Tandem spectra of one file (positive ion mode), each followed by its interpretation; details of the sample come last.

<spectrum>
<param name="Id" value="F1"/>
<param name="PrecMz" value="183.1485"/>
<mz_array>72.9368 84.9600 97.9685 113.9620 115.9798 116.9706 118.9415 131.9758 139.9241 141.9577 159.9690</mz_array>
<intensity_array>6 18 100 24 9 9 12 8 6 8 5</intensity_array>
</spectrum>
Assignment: Likely inorganic or metal-containing ion. It comes off at 10 s.

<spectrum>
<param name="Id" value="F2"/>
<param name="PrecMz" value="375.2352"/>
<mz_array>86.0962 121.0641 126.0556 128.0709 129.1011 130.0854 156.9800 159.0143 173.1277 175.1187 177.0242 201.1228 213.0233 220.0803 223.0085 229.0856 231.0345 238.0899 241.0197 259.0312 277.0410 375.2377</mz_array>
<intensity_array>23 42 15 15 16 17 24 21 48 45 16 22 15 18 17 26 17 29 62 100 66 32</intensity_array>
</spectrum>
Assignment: Low-mass fragments fit 173.1277 C8H17N2O2+, 128.0709 C6H10NO2+, 121.0641 C8H9O+, 86.0962 C5H12N+. It comes off at 20 s.

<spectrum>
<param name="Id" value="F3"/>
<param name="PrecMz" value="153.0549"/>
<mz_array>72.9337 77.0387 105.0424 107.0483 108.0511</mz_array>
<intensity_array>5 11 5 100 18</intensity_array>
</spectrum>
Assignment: Tentatively 4-hydroxyphenylacetic acid, O=C(O)Cc1ccc(O)cc1 or a related isomer (C8H8O3, [M+H]+). It comes off at 88 s.
Peak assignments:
m/z 77.0387 C6H5+
m/z 107.0483 C7H7O+
Possible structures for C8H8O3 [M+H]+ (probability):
0.37 4-hydroxyphenylacetic acid, O=C(O)Cc1ccc(O)cc1
0.63 other

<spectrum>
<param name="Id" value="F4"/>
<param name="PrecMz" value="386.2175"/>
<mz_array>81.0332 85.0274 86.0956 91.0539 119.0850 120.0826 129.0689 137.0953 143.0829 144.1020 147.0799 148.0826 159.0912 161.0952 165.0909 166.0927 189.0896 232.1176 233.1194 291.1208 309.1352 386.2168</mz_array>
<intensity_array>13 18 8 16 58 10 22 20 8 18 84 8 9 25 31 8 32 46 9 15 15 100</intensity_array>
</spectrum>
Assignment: C19H32NO7+; most likely C19H31NO7 as [M+H]+. No structure assigned. It comes off at 196 s.
Peak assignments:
m/z 81.0332 C5H5O+
m/z 85.0274 C4H5O2+
m/z 86.0956 C5H12N+
m/z 91.0539 C7H7+
m/z 119.0850 C9H11+
m/z 129.0689 C10H9+
m/z 137.0953 C9H13O+
m/z 144.1020 C7H14NO2+
m/z 147.0799 C10H11O+
m/z 161.0952 C11H13O+
m/z 165.0909 C10H13O2+
m/z 189.0896 C12H13O2+
m/z 232.1176 C10H18NO5+
m/z 386.2168 C19H32NO7+ (precursor)

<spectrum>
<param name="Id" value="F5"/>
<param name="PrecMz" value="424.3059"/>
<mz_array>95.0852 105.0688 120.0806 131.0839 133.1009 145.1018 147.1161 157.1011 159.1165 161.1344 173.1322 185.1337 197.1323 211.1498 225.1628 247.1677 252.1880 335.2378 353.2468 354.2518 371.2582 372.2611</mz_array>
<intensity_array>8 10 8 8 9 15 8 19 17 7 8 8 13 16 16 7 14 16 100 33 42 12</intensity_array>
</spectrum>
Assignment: C24H42NO5+; most likely C24H38O5 as [M+NH4]+. No structure assigned. Class: Steroids and steroid derivatives. It comes off at 200 s.
Peak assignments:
m/z 95.0852 C7H11+
m/z 105.0688 C8H9+
m/z 133.1009 C10H13+
m/z 145.1018 C11H13+
m/z 147.1161 C11H15+
m/z 157.1011 C12H13+
m/z 159.1165 C12H15+
m/z 173.1322 C13H17+
m/z 197.1323 C15H17+
m/z 225.1628 C17H21+
m/z 247.1677 C16H23O2+
m/z 353.2468 C24H33O2+
m/z 371.2582 C24H35O3+
Possible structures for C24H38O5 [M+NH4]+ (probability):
0.30 3beta,7alpha,12alpha-Trihydroxychol-5-en-24-oic Acid, CC(CCC(=O)O)C1CCC2C3C(O)C=C4CC(O)CCC4(C)C3CC(O)C12C
0.70 other

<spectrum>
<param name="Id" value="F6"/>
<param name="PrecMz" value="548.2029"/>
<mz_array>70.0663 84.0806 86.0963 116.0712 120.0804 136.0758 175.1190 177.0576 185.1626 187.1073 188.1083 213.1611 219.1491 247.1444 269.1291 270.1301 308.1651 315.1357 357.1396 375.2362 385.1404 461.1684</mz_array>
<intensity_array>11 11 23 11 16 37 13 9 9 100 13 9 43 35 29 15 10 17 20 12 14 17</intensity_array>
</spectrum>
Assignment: Low-mass fragments fit 136.0758 C8H10NO+, 120.0804 C8H10N+, 86.0963 C5H12N+, 84.0806 C5H10N+. It comes off at 210 s.

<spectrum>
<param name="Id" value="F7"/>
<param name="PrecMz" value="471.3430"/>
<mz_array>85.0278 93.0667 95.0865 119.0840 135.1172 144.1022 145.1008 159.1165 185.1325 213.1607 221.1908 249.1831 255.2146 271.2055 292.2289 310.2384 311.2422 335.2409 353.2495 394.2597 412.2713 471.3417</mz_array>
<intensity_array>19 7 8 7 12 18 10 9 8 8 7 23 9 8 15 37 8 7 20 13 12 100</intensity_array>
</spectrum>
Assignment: Low-mass fragments fit 159.1165 C12H15+, 145.1008 C11H13+, 85.0278 C4H5O2+. It comes off at 266 s.

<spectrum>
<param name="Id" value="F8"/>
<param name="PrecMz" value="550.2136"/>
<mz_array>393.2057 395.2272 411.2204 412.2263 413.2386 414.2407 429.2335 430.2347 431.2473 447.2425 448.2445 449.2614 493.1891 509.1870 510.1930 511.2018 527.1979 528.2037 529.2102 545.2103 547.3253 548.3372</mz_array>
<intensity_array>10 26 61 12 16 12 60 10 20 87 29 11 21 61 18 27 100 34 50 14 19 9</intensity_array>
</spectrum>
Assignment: No annotation. It comes off at 296 s.

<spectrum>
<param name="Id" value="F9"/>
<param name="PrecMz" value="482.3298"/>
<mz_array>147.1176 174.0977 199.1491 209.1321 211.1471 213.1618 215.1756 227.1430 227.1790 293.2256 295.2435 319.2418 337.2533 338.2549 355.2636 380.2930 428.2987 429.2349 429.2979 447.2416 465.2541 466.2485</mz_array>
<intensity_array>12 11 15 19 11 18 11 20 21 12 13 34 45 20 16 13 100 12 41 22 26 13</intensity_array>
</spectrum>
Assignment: Tentatively CSCCNC(=O)CCC(C)C1CCC2C3C(O)CC4CC(O)CCC4(C)C3CC(O)C12C or a related isomer (C27H47NO4S, [M+H]+). It comes off at 323 s.

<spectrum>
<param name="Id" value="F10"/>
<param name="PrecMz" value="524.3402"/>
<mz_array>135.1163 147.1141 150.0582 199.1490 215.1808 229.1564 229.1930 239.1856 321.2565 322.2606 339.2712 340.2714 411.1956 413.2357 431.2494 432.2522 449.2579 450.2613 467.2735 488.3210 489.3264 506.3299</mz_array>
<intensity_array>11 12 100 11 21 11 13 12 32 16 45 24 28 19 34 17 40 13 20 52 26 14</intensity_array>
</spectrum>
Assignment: Low-mass fragments fit 135.1163 C10H15+. It comes off at 355 s.

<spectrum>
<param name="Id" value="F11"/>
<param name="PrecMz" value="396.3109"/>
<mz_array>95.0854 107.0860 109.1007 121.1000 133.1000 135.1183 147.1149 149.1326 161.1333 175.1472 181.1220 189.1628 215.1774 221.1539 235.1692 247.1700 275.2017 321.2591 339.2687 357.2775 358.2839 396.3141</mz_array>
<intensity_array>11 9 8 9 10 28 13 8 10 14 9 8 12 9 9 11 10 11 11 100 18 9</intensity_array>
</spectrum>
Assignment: Ion formula probably C23H42NO4+. Another ion of the same compound would help confirm this. Some main peaks are unassigned, so the spectrum may be mixed. It comes off at 356 s.

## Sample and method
Organism or sample type: Acinonyx jubatus
Mass spectrometer: maXis
Sample: treatment: Special Beef diet; material: feces; health: healthy
Project: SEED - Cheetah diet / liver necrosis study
